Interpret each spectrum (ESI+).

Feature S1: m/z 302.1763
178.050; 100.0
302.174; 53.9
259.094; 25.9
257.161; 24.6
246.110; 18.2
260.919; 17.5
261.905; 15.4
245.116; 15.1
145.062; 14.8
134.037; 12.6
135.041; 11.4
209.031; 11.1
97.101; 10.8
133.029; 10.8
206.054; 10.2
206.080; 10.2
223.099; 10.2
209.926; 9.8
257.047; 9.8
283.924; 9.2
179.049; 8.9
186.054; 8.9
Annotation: Ion C18H24NO3+, likely [M+H]+ of C18H23NO3; structure open. This scan alone may not settle the call. Observed at 402 s.
Peak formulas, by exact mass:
- 302.174 precursor
- 246.110 C14H16NO3+
- 245.116 C15H17O3+
- 206.080 C11H12NO3+
- 186.054 C11H8NO2+
- 178.050 C9H8NO3+
- 133.029 C8H5O2+
- 97.101 C7H13+

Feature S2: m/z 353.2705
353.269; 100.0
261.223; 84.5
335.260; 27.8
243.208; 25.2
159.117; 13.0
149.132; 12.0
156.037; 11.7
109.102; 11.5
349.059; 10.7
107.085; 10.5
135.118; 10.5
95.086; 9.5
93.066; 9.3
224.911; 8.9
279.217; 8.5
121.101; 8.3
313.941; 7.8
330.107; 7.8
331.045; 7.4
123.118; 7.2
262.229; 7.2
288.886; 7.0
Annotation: A weak lead: MG 18:3, C21H36O4, [M+H]+. Observed at 412 s.
Peak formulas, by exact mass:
- 353.269 precursor
- 335.260 C21H35O3+
- 261.223 C18H29O+
- 159.117 C12H15+
- 149.132 C11H17+
- 135.118 C10H15+
- 121.101 C9H13+
- 109.102 C8H13+
- 107.085 C8H11+
- 95.086 C7H11+

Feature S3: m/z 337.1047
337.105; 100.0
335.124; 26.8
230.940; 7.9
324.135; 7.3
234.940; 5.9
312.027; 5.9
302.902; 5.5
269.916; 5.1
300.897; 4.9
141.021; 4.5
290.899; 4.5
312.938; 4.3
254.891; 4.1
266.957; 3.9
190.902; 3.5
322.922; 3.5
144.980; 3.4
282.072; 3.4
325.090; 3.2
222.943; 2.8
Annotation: Tentative composition C20H17O5+. This scan alone may not settle the call. Observed at 409 s.

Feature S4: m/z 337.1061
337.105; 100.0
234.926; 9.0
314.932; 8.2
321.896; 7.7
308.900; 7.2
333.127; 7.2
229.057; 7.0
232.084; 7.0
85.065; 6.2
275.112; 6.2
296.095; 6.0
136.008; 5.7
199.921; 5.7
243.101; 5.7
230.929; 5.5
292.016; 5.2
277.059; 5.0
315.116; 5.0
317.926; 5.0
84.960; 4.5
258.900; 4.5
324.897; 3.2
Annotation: Tentative composition C18H18NaO5+. Another ion of the same compound would help confirm this. Observed at 389 s.

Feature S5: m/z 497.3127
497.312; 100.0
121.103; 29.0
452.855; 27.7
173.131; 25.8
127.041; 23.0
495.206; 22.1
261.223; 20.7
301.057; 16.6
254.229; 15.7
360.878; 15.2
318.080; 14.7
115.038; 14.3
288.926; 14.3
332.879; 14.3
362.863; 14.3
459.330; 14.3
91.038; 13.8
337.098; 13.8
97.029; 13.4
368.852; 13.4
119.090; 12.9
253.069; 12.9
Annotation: Tentative composition C27H45O8+. This scan alone may not settle the call. Some main peaks are unassigned, so the spectrum may be mixed. Observed at 413 s.

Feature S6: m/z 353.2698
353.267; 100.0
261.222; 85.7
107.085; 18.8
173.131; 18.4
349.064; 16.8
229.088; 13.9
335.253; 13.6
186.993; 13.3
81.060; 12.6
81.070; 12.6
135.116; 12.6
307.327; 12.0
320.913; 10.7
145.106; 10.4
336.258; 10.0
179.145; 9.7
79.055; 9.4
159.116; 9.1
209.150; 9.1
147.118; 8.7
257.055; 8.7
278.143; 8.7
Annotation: Tentative composition C21H37O4+. Observed at 411 s.
Peak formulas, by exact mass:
- 353.267 precursor
- 261.222 C18H29O+
- 179.145 C12H19O+
- 173.131 C13H17+
- 159.116 C12H15+
- 135.116 C10H15+
- 107.085 C8H11+
- 81.070 C6H9+
- 79.055 C6H7+

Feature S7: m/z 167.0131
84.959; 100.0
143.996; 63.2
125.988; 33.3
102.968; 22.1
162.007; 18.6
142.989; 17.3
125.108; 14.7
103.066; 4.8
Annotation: Reads as inorganic or metal-containing ion. Observed at 394 s.

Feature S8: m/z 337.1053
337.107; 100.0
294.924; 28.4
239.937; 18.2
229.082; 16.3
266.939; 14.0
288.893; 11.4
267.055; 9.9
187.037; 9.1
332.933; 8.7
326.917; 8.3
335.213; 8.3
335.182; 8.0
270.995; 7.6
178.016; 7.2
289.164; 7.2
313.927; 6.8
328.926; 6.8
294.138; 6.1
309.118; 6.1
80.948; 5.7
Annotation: Tentative composition C18H18NaO5+. Another ion of the same compound would help confirm this. Observed at 387 s.

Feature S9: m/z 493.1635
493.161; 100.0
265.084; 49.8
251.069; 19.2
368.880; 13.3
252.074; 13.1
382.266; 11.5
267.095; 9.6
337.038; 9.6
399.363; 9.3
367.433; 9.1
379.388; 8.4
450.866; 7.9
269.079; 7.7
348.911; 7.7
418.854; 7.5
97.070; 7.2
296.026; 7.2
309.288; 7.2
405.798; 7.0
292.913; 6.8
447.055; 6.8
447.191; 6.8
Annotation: Tentative composition C29H26NaO6+. This scan alone may not settle the call. Observed at 403 s.

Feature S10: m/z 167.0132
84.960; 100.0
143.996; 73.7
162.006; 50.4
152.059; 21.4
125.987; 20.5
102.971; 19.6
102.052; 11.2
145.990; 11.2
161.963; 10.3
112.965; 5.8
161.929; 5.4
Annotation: Reads as inorganic or metal-containing ion. Observed at 392 s.

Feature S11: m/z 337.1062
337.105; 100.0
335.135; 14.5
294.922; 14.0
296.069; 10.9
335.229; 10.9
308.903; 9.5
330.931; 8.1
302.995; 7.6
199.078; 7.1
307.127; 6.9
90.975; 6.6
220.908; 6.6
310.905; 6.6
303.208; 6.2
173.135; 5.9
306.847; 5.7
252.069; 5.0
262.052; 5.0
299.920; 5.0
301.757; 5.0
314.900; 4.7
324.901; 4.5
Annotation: Tentative composition C18H18NaO5+. Another ion of the same compound would help confirm this. Observed at 387 s.

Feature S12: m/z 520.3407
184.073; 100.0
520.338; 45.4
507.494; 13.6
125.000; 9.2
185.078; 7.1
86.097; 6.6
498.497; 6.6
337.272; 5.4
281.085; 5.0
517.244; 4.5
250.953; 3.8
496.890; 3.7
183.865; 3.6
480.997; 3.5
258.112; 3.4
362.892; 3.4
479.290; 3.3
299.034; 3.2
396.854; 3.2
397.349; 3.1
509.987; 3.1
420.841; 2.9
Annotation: A weak lead: LPC 18:2, C26H50NO7P, [M+H]+. Observed at 411 s.
Peak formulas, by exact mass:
- 520.338 precursor
- 337.272 C21H37O3+
- 184.073 C5H15NO4P+
- 125.000 C2H6O4P+
- 86.097 C5H12N+

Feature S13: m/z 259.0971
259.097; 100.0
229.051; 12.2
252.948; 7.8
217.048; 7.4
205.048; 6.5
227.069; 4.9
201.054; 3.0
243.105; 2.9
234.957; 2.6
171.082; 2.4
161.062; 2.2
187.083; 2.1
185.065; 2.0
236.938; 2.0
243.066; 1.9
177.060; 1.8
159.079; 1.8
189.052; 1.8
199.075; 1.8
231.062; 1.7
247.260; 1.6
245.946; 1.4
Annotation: The ion is C15H15O4+. Observed at 402 s.

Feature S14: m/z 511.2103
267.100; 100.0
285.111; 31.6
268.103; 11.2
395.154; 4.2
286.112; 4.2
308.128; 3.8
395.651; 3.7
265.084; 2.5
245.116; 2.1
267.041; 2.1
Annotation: Tentative composition C30H32NaO6+. Observed at 399 s.

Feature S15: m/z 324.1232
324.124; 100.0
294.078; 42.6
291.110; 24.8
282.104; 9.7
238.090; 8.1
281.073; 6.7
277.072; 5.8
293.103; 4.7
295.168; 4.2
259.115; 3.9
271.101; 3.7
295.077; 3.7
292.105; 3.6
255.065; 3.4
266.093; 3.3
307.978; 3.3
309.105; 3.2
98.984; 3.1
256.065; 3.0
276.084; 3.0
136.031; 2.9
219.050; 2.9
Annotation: Tentative composition C19H18NO4+. Observed at 399 s.
Peak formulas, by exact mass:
- 324.124 precursor
- 294.078 C17H12NO4+
- 255.065 C15H11O4+

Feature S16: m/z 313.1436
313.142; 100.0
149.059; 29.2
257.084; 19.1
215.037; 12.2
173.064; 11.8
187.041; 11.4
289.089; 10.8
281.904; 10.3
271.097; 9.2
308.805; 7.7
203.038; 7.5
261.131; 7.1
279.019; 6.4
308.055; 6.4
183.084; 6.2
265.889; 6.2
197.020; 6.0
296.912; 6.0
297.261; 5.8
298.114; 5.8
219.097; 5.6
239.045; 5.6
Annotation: Tentative composition C19H21O4+. Observed at 408 s.

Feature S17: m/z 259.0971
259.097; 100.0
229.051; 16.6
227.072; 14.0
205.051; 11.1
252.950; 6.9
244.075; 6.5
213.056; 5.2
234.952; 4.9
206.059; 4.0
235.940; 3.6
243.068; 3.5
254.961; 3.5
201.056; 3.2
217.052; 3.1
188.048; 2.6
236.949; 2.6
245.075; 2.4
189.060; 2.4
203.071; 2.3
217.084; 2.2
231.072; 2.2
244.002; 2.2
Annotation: The ion is C15H15O4+. Observed at 398 s.

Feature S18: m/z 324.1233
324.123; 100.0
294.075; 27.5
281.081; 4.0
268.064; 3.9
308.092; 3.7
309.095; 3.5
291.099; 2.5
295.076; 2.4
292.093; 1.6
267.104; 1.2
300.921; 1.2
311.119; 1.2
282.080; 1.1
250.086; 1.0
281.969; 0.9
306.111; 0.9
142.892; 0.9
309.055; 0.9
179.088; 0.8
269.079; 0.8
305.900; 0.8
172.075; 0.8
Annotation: The ion is C19H18NO4+. This scan alone may not settle the call. Observed at 397 s.
Peak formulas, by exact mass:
- 324.123 precursor
- 308.092 C18H14NO4+
- 294.075 C17H12NO4+
- 281.081 C17H13O4+

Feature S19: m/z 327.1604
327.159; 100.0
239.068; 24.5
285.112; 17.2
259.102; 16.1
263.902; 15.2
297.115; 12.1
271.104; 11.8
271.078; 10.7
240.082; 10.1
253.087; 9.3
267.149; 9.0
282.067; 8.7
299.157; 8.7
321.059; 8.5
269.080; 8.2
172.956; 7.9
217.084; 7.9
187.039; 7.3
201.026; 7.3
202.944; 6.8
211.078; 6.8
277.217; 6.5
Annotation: Tentative composition C20H23O4+. Observed at 385 s.

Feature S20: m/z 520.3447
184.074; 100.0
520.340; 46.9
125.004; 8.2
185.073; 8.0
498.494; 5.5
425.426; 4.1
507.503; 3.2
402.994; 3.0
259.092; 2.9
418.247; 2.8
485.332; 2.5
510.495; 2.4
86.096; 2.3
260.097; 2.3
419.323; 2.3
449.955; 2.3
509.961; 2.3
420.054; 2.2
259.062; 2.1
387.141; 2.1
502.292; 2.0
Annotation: A weak lead: LPC 18:2, C26H50NO7P, [M+H]+. This scan alone may not settle the call. Observed at 410 s.

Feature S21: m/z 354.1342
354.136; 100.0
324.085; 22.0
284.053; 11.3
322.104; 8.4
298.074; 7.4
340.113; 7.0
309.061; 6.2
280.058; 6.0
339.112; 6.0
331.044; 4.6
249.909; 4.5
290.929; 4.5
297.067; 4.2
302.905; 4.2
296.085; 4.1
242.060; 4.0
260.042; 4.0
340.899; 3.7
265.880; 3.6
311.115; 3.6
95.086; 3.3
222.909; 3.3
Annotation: Tentative composition C20H20NO5+. Observed at 394 s.

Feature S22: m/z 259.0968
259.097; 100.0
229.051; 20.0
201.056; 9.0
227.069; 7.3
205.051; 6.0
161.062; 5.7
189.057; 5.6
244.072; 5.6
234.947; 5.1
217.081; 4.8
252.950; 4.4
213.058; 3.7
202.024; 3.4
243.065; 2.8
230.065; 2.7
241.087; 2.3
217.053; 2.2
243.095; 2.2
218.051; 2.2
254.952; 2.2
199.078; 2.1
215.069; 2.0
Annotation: The ion is C15H15O4+. This scan alone may not settle the call. Observed at 400 s.

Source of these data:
Organism or sample type: Citrus sinensis
Acquired on: maXis 4G
Study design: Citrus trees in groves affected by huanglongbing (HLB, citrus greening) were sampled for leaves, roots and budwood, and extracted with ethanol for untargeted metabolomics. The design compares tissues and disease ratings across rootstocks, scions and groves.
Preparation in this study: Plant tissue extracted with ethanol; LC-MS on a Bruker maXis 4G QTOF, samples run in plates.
Health: Sick
Material: Leaf
Genotype: rootstock: Sour Orange
Strain: Parson Brown
Hlb disease rating: 4.5
Study: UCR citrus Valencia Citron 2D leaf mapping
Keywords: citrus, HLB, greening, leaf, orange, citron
